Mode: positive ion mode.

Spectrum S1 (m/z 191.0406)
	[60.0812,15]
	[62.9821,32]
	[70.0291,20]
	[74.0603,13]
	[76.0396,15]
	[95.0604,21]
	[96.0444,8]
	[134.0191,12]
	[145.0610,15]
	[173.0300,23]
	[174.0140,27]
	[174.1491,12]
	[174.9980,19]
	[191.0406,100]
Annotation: Losses from the precursor: NH3 to 174.0140, H2O to 173.0300. Formula: undetermined. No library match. Elutes at 0.2 min.

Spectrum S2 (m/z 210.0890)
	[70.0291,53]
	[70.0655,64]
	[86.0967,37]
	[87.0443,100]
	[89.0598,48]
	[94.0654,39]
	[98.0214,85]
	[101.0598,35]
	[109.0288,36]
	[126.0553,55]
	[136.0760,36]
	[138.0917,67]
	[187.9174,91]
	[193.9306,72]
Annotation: Fragments with one fitting formula: 138.0917 C8H12NO+, 136.0760 C8H10NO+, 126.0553 C6H8NO2+, 109.0288 C6H5O2+, 101.0598 C5H9O2+, 94.0654 C6H8N+, 89.0598 C4H9O2+, 87.0443 C4H7O2+, 86.0967 C5H12N+, 70.0655 C4H8N+, 70.0291 C3H4NO+. Often a marker: 136.0760 (tyrosine immonium), 89.0598 (polyethylene glycol unit), 86.0967 (leucine or isoleucine immonium); isomers are possible. Formula: undetermined. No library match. Elutes at 0.5 min.

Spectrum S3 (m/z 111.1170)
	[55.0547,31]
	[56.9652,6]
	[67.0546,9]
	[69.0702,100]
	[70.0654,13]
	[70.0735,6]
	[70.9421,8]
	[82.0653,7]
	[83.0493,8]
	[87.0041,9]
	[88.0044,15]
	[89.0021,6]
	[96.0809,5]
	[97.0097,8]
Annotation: Losses from the precursor: C3H6 to 69.0702, C4H8 to 55.0547. Fragments with one fitting formula: 69.0702 C5H9+, 67.0546 C5H7+, 55.0547 C4H7+. Formula: undetermined. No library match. Elutes at 2.3 min.

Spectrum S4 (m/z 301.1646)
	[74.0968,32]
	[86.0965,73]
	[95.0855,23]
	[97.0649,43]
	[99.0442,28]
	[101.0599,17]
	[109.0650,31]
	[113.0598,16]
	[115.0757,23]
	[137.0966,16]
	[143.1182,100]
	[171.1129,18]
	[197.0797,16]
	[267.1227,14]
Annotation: Fragments with one fitting formula: 143.1182 C7H15N2O+, 137.0966 C9H13O+, 115.0757 C6H11O2+, 113.0598 C6H9O2+, 109.0650 C7H9O+, 101.0599 C5H9O2+, 99.0442 C5H7O2+, 97.0649 C6H9O+, 95.0855 C7H11+, 86.0965 C5H12N+, 74.0968 C4H12N+. Often a marker: 86.0965 (leucine or isoleucine immonium); isomers are possible. Formula: undetermined. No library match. Elutes at 2.5 min.

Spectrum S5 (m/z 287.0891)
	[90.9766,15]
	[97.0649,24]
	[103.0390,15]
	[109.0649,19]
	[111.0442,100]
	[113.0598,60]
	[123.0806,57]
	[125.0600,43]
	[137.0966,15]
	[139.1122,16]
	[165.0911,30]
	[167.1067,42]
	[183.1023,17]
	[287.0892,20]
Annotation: Ion C11H20KO6+, likely [M+K]+ of C11H20O6; structure open. This ion alone may not settle the call. Elutes at 2.6 min.
Peak assignments: 287.0892 = C11H20KO6+ (precursor); 183.1023 = C10H15O3+; 167.1067 = C10H15O2+; 165.0911 = C10H13O2+; 139.1122 = C9H15O+; 137.0966 = C9H13O+; 125.0600 = C7H9O2+; 113.0598 = C6H9O2+; 111.0442 = C6H7O2+; 109.0649 = C7H9O+; 103.0390 = C4H7O3+; 97.0649 = C6H9O+

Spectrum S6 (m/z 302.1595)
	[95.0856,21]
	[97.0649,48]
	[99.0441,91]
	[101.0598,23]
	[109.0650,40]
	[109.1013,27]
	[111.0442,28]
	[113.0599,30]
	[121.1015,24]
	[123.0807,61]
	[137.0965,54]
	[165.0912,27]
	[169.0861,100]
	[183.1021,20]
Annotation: Ion C14H24NO6+, likely [M+NH4]+ of C14H20O6; structure open. Elutes at 3.2 min.
Peak assignments: 183.1021 = C10H15O3+; 169.0861 = C9H13O3+; 165.0912 = C10H13O2+; 137.0965 = C9H13O+; 121.1015 = C9H13+; 113.0599 = C6H9O2+; 111.0442 = C6H7O2+; 109.1013 = C8H13+; 109.0650 = C7H9O+; 101.0598 = C5H9O2+; 99.0441 = C5H7O2+; 97.0649 = C6H9O+; 95.0856 = C7H11+

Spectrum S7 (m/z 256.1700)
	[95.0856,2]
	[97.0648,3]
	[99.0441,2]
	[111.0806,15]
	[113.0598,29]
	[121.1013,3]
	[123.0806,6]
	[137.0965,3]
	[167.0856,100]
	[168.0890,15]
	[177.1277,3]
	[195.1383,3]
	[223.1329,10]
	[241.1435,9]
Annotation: Best ion formula, uncertain: C17H22NO+. Elutes at 3.4 min.
Peak assignments: 167.0856 = C13H11+ loss of C4H11NO; 111.0806 = C7H11O+

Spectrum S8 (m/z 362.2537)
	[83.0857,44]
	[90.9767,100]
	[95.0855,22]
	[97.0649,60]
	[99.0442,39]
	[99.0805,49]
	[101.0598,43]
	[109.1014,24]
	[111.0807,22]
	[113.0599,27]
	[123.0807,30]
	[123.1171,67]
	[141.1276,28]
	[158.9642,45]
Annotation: Ion C18H36NO6+, likely [M+NH4]+ of C18H32O6; structure open. Elutes at 4.2 min.
Peak assignments: 141.1276 = C9H17O+; 123.1171 = C9H15+; 113.0599 = C6H9O2+; 111.0807 = C7H11O+; 109.1014 = C8H13+; 101.0598 = C5H9O2+; 99.0805 = C6H11O+; 99.0442 = C5H7O2+; 97.0649 = C6H9O+; 95.0855 = C7H11+; 83.0857 = C6H11+

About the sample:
Species: Mus musculus
Mass spectrometer: Q Exactive
Material: feces
Treatment: mono-colonized with Lactobacillus reuteri
Study: Mono-Colonized GF Reporter Mice
